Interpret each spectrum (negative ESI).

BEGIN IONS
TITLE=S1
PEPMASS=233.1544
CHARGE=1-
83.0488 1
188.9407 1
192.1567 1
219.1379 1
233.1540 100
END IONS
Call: Ion formula probably C15H21O2-. A better scan would help confirm this. Elutes at 829 s. CE 21.5.

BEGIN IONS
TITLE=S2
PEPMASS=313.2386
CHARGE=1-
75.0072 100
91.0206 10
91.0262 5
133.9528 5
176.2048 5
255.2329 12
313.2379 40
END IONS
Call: Ion C18H33O4-, likely [M-H]- of C18H34O4; structure open. Some main peaks are unassigned, so the spectrum may be mixed. Elutes at 831 s. CE 21.5.

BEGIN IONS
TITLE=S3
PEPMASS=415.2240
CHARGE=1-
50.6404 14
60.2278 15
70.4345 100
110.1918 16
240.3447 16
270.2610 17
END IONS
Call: Ion formula probably C23H31N2O5-. A better scan would help confirm this. Some main peaks are unassigned, so the spectrum may be mixed. Elutes at 832 s. CE 21.5.

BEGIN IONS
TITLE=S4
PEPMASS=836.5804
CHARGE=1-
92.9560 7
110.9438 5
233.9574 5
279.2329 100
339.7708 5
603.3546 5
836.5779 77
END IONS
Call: Ion formula probably C47H83NO9P-. Estimated probability 0.55. Elutes at 833 s. CE 21.5.
Chance of each structure for C47H84NO9P [M-H]-: CCCCCC=CCC=CCCCCCCCC(=O)OCC(COP(=O)(O)OCCNC(=O)CCCCC)OC(=O)CCCCCCCC=CCC=CCCCCC (0.11) | CCCCCC=CCC=CCCCCCCCC(=O)NCCOP(=O)(O)OCC(COC(=O)CCCCCCCC=CCC=CCCCCC)OC(=O)CCCCC (0.04) | CCCCCC=CCC=CCCCCCCCC(=O)OCC(COP(=O)(O)OCCNC(=O)CCCCC)OC(=O)CCCCCCCC=CC=CCCCCCC (0.03) | not listed (0.82)
Peaks: m/z 279.2329 C18H31O2- | m/z 836.5779 precursor

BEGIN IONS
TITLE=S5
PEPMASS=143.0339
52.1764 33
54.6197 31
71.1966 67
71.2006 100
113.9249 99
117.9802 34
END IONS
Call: Likely inorganic or metal-containing ion. A better scan would help confirm this. Estimated probability 0.78. The spectrum may be mixed. Elutes at 837 s. CE 21.5.

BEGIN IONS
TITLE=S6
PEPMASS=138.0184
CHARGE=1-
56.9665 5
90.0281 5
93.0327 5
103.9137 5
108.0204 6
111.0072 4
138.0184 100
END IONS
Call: Likely inorganic or metal-containing ion. A better scan would help confirm this. Estimated probability 0.78. Elutes at 838 s. CE 21.5.

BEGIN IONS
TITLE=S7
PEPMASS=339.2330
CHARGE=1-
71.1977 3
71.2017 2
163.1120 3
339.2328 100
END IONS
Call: The ion is C23H31O2-. A better scan would help confirm this. Elutes at 839 s. CE 21.5.

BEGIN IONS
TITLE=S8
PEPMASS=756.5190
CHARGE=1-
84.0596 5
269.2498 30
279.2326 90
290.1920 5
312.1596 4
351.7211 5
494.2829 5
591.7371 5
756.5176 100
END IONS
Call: Ion C41H75NO9P-, likely [M-H]- of C41H76NO9P; structure open. Estimated probability 0.71. Elutes at 840 s. CE 21.5.
Peaks: m/z 279.2326 C18H31O2- | m/z 290.1920 C21H24N- | m/z 312.1596 C19H22NO3- | m/z 756.5176 precursor

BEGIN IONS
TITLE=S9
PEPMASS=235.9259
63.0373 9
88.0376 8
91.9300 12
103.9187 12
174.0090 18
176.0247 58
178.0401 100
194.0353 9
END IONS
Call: Likely inorganic or metal-containing ion. A better scan would help confirm this. Estimated probability 0.78. The spectrum may be mixed. Elutes at 842 s. CE 21.5.

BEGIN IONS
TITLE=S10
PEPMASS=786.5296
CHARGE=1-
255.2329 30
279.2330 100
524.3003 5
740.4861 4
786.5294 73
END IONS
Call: Ion C42H77NO10P-, likely [M-H]- of C42H78NO10P; structure open. Class: Glycerophospholipids. Estimated probability 0.98. Elutes at 844 s. CE 21.5.
Chance of each structure for C42H78NO10P [M-H]-: CCCCCC=CCC=CCCCCCCCC(=O)OC(COC(=O)CCCCCCCCCCCCCCC)COP(=O)(O)OCCNC(C)C(=O)O (0.07) | CCCCCC=CCC=CCCCCCCCC(=O)OC(COC(=O)CCCCCCCCCCCCCCC)COP(=O)(O)OCCNC(=O)OCC (in silico) (0.04) | not listed (0.89)
Peaks: m/z 255.2329 C16H31O2- | m/z 279.2330 C18H31O2- | m/z 524.3003 C24H47NO9P- | m/z 740.4861 C40H71NO9P- | m/z 786.5294 precursor

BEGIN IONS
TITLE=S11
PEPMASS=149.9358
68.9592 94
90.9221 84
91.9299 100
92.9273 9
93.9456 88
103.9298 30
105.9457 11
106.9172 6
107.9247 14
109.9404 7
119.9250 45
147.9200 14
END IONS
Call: Likely inorganic or metal-containing ion. Estimated probability 0.80. Elutes at 844 s. CE 21.5.

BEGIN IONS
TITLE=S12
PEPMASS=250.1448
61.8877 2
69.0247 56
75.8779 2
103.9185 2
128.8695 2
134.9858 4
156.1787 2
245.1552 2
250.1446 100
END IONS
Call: Likely inorganic or metal-containing ion. A better scan would help confirm this. Estimated probability 0.78. Elutes at 845 s. CE 21.5.

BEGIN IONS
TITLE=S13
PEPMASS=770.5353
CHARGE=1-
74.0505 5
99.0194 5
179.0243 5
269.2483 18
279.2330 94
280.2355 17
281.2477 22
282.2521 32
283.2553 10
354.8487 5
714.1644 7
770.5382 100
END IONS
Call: Ion C42H77NO9P-, likely [M-H]- of C42H78NO9P; structure open. A better scan would help confirm this. Estimated probability 0.80. Elutes at 846 s. CE 21.5.
Peaks: m/z 269.2483 C17H33O2- | m/z 279.2330 C18H31O2- | m/z 281.2477 C18H33O2- | m/z 770.5382 precursor

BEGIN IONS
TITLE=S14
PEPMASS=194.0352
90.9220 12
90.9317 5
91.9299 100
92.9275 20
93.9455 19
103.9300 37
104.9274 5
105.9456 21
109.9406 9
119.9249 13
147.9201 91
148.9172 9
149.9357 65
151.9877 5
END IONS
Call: Likely inorganic or metal-containing ion. Estimated probability 0.80. The spectrum may be mixed. Elutes at 847 s. CE 21.5.

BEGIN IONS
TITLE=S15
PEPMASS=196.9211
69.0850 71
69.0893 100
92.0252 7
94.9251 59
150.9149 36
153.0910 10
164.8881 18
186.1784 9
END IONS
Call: Likely inorganic or metal-containing ion. A better scan would help confirm this. Estimated probability 0.78. Elutes at 848 s. CE 21.5.

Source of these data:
Source: Solanum lycopersicum
Mass spectrometer: Thermo Q Exactive Plus Orbitrap
Treatment: hypoxia (48 h waterlogging)
Material: roots
Extract: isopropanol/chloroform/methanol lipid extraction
Method: C30 reversed phase, negative mode
Strain: Moneymaker
Sample: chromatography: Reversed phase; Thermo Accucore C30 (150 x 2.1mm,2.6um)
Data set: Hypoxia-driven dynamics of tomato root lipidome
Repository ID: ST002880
